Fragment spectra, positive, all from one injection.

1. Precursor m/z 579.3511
579.350 100 [C30H52NaO9+ precursor]; 363.214 14 [C19H32NaO5+]; 447.272 12 [C24H40NaO6+]; 383.176 10; 383.133 8 [C16H24NaO9+]; 545.339 5; 279.156 5 [C14H24NaO4+]; 445.257 5 [C24H38NaO6+]; 547.317 5; 245.117 3 [C15H17O3+]
Call: Best ion formula, uncertain: C30H52NaO9+. Another ion of the same compound would help confirm this. Estimated probability 0.76. Retention 3.1 min.

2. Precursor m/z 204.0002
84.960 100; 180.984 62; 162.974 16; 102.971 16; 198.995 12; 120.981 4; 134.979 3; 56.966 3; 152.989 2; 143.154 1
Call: Reads as inorganic or metal-containing ion. Estimated probability 0.80. Retention 3.1 min.

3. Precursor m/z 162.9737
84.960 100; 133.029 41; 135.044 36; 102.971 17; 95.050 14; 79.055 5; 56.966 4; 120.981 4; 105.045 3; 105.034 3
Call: Probably not a sample metabolite as such: calcium adduct ion, CaC3H7O3S+. Estimated probability 0.60. Retention 3.1 min.

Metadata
Organism or sample type: Balakata baccata
Mass spectrometer: Q Exactive
Study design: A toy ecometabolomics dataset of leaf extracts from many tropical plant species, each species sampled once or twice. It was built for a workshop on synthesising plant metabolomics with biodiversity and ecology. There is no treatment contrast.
Extract: ethyl acetate (100%)
Method: Q Exactive, reverse phase C18, ESI positive
Material: leaves
Title: sdiv ecometabolomics toydataset
Keywords: ecometabolomics
